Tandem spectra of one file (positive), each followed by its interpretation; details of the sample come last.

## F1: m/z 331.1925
LARGE [20-100%]: 149.062 [C9H9O2+]. MEDIUM [5-20%]: 105.035 [C7H5O+]; 150.065; 331.193. SMALL [0-5%]: 215.027; 229.079; 247.085.
Annotation: Tentative composition C18H28NaO4+. A better scan would help confirm this. Retention time: 6.0 min.
Chance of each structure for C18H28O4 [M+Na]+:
  2-(2-heptoxyethoxy)ethyl benzoate, CCCCCCCOCCOCCOC(=O)c1ccccc1, p=0.31
  other, p=0.69

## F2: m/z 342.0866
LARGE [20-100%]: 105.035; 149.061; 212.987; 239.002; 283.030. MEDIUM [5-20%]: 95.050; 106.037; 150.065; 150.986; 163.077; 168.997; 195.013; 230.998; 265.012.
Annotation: Unassigned. Retention time: 6.0 min.

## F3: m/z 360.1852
LARGE [20-100%]: 105.035 [C7H5O+]; 149.062 [C9H9O2+]. MEDIUM [5-20%]: 97.102 [C7H13+]; 121.028 [C7H5O2+]; 127.113 [C8H15O+]; 133.102 [C10H13+]; 150.065; 163.077 [C10H11O2+]; 179.071 [C10H11O3+]; 201.151; 217.145 [C11H21O4+]; 343.256.
Annotation: Tentative composition C20H26NO5+. A better scan would help confirm this. Retention time: 6.0 min.

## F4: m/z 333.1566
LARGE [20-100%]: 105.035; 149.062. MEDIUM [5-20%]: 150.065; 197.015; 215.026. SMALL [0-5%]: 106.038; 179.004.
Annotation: Ranked ion formulas (unconfirmed): C14H26N2O5P+, score 0.11. Retention time: 6.0 min.

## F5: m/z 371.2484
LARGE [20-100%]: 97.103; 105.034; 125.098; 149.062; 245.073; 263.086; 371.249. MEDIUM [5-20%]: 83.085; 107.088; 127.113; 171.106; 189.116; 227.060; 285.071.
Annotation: Small ions: 125.098 C8H13O+, 97.103 C7H13+, 83.085 C6H11+. Retention time: 6.1 min.

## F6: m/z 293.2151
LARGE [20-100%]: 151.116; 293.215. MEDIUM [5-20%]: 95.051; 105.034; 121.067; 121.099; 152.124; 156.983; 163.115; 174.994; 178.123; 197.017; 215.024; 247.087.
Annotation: Tentative composition C18H29O3+. A better scan would help confirm this. Retention time: 6.3 min.

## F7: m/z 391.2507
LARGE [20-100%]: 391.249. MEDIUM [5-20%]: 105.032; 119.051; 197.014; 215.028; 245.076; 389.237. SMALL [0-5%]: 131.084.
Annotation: Tentative composition C23H35O5+. A better scan would help confirm this. Retention time: 6.3 min.

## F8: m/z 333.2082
LARGE [20-100%]: 105.034 [C7H5O+]; 149.062 [C9H9O2+]. MEDIUM [5-20%]: 150.065; 215.028; 331.191; 333.209. SMALL [0-5%]: 197.013; 229.079.
Annotation: Tentative composition C18H30NaO4+. Another ion of the same compound would help confirm this. Retention time: 6.4 min.

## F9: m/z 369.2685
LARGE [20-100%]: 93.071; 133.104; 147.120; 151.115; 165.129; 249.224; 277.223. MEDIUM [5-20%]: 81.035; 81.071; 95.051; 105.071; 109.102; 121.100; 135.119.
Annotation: The ion is C21H37O5+. Much of the strong signal is not assigned to this ion. Retention time: 6.4 min.

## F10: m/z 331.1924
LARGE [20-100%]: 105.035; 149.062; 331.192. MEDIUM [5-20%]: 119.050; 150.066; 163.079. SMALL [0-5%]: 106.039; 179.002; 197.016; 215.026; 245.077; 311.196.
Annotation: Tentative composition C18H28NaO4+. Another ion of the same compound would help confirm this. Much of the strong signal is not assigned to this ion. Retention time: 6.4 min.

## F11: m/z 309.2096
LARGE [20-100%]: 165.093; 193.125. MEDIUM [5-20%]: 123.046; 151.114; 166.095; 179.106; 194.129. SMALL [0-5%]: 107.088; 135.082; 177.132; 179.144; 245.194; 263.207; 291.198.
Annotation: Ion C18H29O4+, likely [M+H]+ of C18H28O4; structure open. Much of the strong signal is not assigned to this ion. Retention time: 6.4 min.

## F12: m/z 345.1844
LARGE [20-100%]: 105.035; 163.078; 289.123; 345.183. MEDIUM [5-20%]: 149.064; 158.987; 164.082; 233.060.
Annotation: Tentative composition C15H31NaO5P+. A better scan would help confirm this. Retention time: 6.4 min.

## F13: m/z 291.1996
LARGE [20-100%]: 165.093 [C10H13O2+]. MEDIUM [5-20%]: 81.035 [C5H5O+]; 95.050 [C6H7O+]; 105.072 [C8H9+]; 109.028 [C6H5O2+]; 131.088; 143.089; 151.115; 166.096; 173.134 [C13H17+]; 193.127; 215.028; 291.197 [precursor]. SMALL [0-5%]: 245.191 [C17H25O+].
Annotation: Tentative composition C18H27O3+. Retention time: 6.5 min.

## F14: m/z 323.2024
LARGE [20-100%]: 137.002 [C3H6O4P+]. MEDIUM [5-20%]: 109.006 [C2H6O3P+]; 155.012. SMALL [0-5%]: 138.004; 197.014; 211.077; 215.025.
Annotation: [M+H]+ of C15H31O5P, probably butyl 3-dibutoxyphosphorylpropanoate, CCCCOC(=O)CCP(=O)(OCCCC)OCCCC. Class: Organic phosphonic acids and derivatives. Retention time: 6.5 min.
Chance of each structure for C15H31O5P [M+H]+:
  butyl 3-dibutoxyphosphorylpropanoate, CCCCOC(=O)CCP(=O)(OCCCC)OCCCC, p=0.71
  other, p=0.29

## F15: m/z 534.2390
LARGE [20-100%]: 149.062 [C9H9O2+]; 150.065; 531.372. MEDIUM [5-20%]: 105.035 [C7H5O+]; 109.102 [C8H13+]; 113.060 [C6H9O2+]; 149.098 [C10H13O+]; 193.089; 347.122; 351.143 [C18H23O7+]; 532.300; 532.376. SMALL [0-5%]: 123.076; 155.110.
Annotation: Ion C27H36NO10+, likely [M+NH4]+ of C27H32O10; structure open. A better scan would help confirm this. Retention time: 6.5 min.
Chance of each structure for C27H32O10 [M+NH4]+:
  O=C(CCCC(=O)OCCOCCOC(=O)c1ccccc1)OCCOCCOC(=O)c1ccccc1 (in silico), p=0.13
  CC(CC(=O)OCCOCCOC(=O)c1ccccc1)C(=O)OCCOCCOC(=O)c1ccccc1 (in silico), p=0.03
  other, p=0.84

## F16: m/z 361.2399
LARGE [20-100%]: 105.035 [C7H5O+]; 163.077 [C10H11O2+]. MEDIUM [5-20%]: 106.038; 164.081; 197.018; 215.025; 361.238 [precursor]. SMALL [0-5%]: 95.049.
Annotation: Tentative composition C20H34NaO4+. A better scan would help confirm this. Retention time: 6.6 min.

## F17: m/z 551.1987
LARGE [20-100%]: 149.062 [C9H9O2+]. MEDIUM [5-20%]: 105.035 [C7H5O+]; 150.065; 193.089.
Annotation: Tentative composition C30H31O10+. A better scan would help confirm this. Retention time: 6.7 min.
Chance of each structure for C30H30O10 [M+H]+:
  O=C(OCCOCCOC(=O)c1ccccc1C(=O)OCCOCCOC(=O)c1ccccc1)c1ccccc1 (in silico), p=0.12
  other, p=0.88

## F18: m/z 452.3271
LARGE [20-100%]: 101.099; 107.074; 111.047; 121.102 [C9H13+]; 145.123 [C8H17O2+]; 149.061 [C9H9O2+]; 155.072; 157.089; 163.135; 217.111; 295.075; 317.197; 449.266; 449.302.
Annotation: The ion is C22H46NO8+. A better scan would help confirm this. Retention time: 6.7 min.

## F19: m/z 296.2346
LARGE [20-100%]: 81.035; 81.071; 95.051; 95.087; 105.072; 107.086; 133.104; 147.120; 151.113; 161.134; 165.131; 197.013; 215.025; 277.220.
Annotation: Small ions: 107.086 C8H11+, 95.087 C7H11+, 81.071 C6H9+. Retention time: 6.8 min.

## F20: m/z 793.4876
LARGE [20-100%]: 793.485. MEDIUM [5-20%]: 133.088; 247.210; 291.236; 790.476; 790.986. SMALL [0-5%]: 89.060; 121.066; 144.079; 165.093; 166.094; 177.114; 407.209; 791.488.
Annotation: Small ions: 89.060 C4H9O2+. Retention time: 6.9 min.

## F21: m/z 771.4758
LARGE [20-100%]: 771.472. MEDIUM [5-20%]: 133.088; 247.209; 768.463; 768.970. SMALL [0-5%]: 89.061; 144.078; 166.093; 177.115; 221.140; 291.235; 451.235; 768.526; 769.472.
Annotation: Small ions: 89.061 C4H9O2+. Retention time: 6.9 min.

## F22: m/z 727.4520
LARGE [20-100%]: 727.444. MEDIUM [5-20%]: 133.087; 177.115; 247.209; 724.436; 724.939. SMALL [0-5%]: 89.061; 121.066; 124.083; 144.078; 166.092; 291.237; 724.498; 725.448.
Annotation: Small ions: 89.061 C4H9O2+. Retention time: 6.9 min.

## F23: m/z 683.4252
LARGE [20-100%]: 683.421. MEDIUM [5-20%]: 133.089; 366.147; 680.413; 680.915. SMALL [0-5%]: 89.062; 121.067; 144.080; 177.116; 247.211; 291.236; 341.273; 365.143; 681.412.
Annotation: Small ions: 89.062 C4H9O2+. Retention time: 7.0 min.

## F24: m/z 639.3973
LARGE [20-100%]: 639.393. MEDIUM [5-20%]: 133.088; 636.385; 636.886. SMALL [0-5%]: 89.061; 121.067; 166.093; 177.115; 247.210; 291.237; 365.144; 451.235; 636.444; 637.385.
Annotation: Small ions: 89.061 C4H9O2+. Retention time: 7.0 min.

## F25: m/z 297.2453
LARGE [20-100%]: 81.071 [C6H9+]; 93.070 [C7H9+]; 95.087 [C7H11+]; 107.087 [C8H11+]; 109.102 [C8H13+]; 135.118 [C10H15+]; 153.129 [C10H17O+]; 169.161; 183.140 [C11H19O2+]; 251.240 [C17H31O+]. MEDIUM [5-20%]: 83.086 [C6H11+]; 121.103 [C9H13+]; 169.124 [C10H17O2+]; 186.223.
Annotation: The ion is C18H33O3+. A better scan would help confirm this. Retention time: 7.1 min.

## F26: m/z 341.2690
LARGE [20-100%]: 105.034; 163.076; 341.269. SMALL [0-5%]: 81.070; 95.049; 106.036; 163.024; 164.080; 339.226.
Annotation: Ranked ion formulas (unconfirmed): C20H37O4+, score 0.59. The first would be C20H36O4 as [M+H]+. Assuming C20H37O4+: peaks explained: 163.076 C10H11O2+, 105.034 C7H5O+. Retention time: 7.1 min.

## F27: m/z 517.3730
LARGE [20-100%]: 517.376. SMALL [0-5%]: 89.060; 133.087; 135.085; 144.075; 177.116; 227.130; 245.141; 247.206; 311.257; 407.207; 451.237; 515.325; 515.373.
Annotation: Tentative composition C26H54NaO8+. A better scan would help confirm this. Retention time: 7.1 min.

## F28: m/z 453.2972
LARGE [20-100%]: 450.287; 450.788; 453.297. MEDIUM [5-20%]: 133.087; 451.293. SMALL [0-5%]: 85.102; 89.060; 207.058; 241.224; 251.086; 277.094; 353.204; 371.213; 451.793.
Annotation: Tentative composition C27H42NaO4+. Another ion of the same compound would help confirm this. Retention time: 7.2 min.

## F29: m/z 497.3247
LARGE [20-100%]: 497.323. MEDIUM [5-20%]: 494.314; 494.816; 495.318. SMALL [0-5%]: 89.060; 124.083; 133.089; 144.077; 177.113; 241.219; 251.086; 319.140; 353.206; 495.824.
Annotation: Small ions: 89.060 C4H9O2+. Retention time: 7.2 min.

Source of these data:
Organism or sample type: Homo sapiens
Mass spectrometer: maXis
Study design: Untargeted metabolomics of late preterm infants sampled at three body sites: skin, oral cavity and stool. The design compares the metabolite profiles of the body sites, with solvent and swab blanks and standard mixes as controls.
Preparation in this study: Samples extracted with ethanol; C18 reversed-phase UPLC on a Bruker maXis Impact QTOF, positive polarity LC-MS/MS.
Sample: method: C18 RP-UPLC maXis Impact positive mode; material: skin swab; clinical group: healthy late preterm infant
MassIVE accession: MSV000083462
